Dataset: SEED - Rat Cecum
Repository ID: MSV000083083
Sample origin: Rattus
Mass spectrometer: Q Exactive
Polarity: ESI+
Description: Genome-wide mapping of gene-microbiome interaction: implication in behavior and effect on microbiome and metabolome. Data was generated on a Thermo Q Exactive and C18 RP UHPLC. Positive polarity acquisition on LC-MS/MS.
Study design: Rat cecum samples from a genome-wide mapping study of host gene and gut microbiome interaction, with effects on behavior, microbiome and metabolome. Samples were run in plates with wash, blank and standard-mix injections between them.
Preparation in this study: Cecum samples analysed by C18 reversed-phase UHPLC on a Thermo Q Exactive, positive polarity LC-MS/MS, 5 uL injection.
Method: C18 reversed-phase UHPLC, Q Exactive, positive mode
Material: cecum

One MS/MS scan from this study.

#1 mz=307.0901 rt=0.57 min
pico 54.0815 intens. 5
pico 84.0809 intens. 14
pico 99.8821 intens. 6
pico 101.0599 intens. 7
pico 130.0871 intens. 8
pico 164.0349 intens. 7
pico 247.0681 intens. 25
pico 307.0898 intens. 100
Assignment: Best ion formula, uncertain: C12H16N2NaO6+. This ion alone may not settle the call.
Peaks: 307.0898 C12H16N2NaO6+ (precursor); 247.0681 C10H12N2NaO4+; 164.0349 C8H6NO3+; 130.0871 C6H12NO2+; 101.0599 C5H9O2+; 84.0809 C5H10N+
